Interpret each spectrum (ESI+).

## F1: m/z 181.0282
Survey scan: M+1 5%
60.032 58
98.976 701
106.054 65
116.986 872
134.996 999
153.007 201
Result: Likely calcium adduct ion: CaC6H9N2O2+. Estimated probability 0.89. RT 0.5 min.

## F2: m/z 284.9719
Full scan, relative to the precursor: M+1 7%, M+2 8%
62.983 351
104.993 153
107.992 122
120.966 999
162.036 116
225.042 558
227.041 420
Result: Likely salt cluster ion: C4H9O8PNa3+. Estimated probability 0.96. RT 0.5 min.

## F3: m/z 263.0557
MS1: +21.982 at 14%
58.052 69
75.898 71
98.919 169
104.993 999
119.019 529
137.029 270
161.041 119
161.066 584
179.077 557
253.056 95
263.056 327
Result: Likely inorganic or metal-containing ion. This scan alone may not settle the call. Estimated probability 0.78. RT 0.5 min.

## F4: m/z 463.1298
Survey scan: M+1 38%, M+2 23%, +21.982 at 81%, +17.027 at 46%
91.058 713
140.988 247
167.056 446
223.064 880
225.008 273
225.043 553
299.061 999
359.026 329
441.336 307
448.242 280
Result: Best ion formula, uncertain: C23H22F3N2O3S+. Class: Organooxygen compounds. Estimated probability 0.90. RT 0.6 min.
Peak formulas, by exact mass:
  91.058 = C4H11S+
  140.988 = C5H3NO2S+•
  225.008 = C7H6F3NO2S+•

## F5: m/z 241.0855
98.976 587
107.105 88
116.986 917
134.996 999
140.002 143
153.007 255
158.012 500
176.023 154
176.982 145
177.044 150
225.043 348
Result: Likely calcium adduct ion: CaC9H17N2O3+. Estimated probability 0.76. The spectrum may be mixed. RT 0.6 min.

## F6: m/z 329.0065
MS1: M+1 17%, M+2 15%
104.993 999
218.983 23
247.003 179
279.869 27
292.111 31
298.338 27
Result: Tentative formulas, best first: C11H9N2O8S+ 0.22. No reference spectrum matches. RT 0.6 min.

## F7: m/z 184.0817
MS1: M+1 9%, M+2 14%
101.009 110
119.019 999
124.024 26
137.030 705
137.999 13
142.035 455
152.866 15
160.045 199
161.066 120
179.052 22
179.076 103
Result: Likely magnesium adduct ion: MgC7H14NO3+. Estimated probability 0.67. RT 0.6 min.

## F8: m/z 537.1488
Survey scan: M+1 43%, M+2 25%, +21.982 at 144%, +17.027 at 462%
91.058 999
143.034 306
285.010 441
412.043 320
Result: Likely siloxane background ion. This scan alone may not settle the call. Estimated probability 0.93. RT 0.6 min.

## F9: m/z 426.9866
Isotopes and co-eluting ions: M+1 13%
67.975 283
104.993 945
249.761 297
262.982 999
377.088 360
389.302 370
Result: Likely inorganic or metal-containing ion. This scan alone may not settle the call. Estimated probability 0.78. RT 0.6 min.

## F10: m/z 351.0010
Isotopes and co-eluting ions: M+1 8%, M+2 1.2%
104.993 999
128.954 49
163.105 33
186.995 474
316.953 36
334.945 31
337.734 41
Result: Likely salt cluster ion: C8H12O8Na5+. Estimated probability 0.97. RT 0.6 min.

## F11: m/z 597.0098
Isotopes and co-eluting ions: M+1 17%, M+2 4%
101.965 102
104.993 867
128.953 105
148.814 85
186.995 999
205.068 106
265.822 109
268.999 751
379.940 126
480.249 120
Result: Likely salt cluster ion: C14H21O14Na8+. Estimated probability 0.94. RT 0.6 min.

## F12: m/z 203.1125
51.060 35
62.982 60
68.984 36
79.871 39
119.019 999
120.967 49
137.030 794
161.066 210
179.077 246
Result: Likely magnesium adduct ion: MgC8H19O4+. Estimated probability 0.80. The spectrum may be mixed. RT 0.6 min.

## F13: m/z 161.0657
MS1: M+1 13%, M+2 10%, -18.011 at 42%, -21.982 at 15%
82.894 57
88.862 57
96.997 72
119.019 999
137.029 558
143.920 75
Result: Likely magnesium adduct ion: MgC5H13O4+. Estimated probability 0.81. RT 0.6 min.

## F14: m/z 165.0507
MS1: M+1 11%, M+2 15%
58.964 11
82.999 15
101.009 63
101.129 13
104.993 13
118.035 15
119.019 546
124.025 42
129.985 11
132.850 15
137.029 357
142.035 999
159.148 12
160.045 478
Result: Likely magnesium adduct ion: MgC6H9N2O2+. Estimated probability 0.94. RT 0.6 min.

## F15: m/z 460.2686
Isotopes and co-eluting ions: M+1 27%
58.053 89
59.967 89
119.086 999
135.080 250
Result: Best ion formula, uncertain: C26H38NO6+. This scan alone may not settle the call. Estimated probability 0.80. RT 0.6 min.
Peak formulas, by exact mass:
  119.086 = C9H11+
  135.080 = C9H11O+

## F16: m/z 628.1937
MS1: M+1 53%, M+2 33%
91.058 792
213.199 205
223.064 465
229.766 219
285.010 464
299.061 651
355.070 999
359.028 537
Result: Likely siloxane background ion. Estimated probability 0.95. RT 0.7 min.

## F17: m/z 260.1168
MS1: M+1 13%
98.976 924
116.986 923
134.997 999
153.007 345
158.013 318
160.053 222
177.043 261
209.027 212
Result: Likely calcium adduct ion: CaC10H22NO4+. Estimated probability 0.93. RT 0.7 min.

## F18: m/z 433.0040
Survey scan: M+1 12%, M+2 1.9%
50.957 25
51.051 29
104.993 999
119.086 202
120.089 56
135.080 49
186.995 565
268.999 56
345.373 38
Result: Likely salt cluster ion: C10H15O10Na6+. Estimated probability 0.87. RT 0.7 min.

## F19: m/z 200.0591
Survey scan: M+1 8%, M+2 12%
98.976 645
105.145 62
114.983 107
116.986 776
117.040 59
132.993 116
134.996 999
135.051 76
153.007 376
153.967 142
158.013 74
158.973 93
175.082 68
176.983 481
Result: Likely calcium adduct ion: CaC8H13N2Na+. Estimated probability 0.68. RT 0.7 min.

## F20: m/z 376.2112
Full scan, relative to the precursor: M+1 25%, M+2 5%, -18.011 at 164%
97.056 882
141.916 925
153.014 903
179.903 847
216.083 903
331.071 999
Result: Ion formula C21H30NO5+; adduct and structure open. This scan alone may not settle the call. Some main peaks are unassigned, so the spectrum may be mixed. RT 0.7 min.

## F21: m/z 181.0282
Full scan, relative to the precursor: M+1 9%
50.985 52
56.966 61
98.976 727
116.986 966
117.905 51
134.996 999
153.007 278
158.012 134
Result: Likely calcium adduct ion: CaC6H9N2O2+. Estimated probability 0.89. RT 0.7 min.

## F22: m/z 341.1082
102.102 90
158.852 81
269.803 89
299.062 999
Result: Best ion formula, uncertain: C12H21O11+. This scan alone may not settle the call. Estimated probability 0.71. RT 0.7 min.
Peak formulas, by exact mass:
  299.062 = C9H15O11+ (loss of C3H6)

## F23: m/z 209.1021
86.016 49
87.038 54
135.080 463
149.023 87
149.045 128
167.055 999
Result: Best ion formula, uncertain: C8H17O6+. Estimated probability 0.56. The spectrum may be mixed. RT 0.7 min.
Ranked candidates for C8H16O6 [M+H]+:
  propan-2-yl (2S,3R,4R)-2,3,4,5-tetrahydroxypentanoate, CC(C)OC(=O)C(O)C(O)C(O)CO: 0.19
  none of these: 0.81
Peak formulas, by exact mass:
  149.045 = C5H9O5+ (loss of C3H8O)
  167.055 = C5H11O6+ (loss of C3H6)

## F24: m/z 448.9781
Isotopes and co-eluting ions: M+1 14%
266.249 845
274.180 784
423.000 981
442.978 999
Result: Likely inorganic or metal-containing ion. This scan alone may not settle the call. Estimated probability 0.78. RT 0.7 min.

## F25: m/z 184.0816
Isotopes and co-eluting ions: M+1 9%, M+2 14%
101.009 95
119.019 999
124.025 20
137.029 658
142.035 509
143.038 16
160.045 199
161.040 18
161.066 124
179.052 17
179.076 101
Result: Likely magnesium adduct ion: MgC7H14NO3+. Estimated probability 0.67. RT 0.7 min.

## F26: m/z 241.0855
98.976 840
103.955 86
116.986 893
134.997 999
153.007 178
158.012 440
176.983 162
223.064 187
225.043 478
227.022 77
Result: Likely calcium adduct ion: CaC9H17N2O3+. Estimated probability 0.76. The spectrum may be mixed. RT 0.7 min.

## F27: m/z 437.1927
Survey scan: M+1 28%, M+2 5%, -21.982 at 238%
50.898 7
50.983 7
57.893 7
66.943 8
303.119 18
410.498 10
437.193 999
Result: Best ion formula, uncertain: C24H30NaO6+. This scan alone may not settle the call. RT 0.7 min.

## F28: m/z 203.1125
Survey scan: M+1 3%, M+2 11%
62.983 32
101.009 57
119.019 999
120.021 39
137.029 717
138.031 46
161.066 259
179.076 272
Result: Likely magnesium adduct ion: MgC8H19O4+. Estimated probability 0.80. RT 0.7 min.

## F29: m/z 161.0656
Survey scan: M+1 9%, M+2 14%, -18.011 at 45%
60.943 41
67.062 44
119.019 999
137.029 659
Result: Likely magnesium adduct ion: MgC5H13O4+. This scan alone may not settle the call. Estimated probability 0.79. RT 0.8 min.

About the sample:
Species: Homo sapiens
MS platform: Thermo Scientific Q Exactive Orbitrap
Method: lipidomics positive mode
Clinical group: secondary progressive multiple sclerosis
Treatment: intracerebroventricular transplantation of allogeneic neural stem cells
Material: cerebrospinal fluid
Time: 6 months after transplantation
Sample: time group: FU6
Data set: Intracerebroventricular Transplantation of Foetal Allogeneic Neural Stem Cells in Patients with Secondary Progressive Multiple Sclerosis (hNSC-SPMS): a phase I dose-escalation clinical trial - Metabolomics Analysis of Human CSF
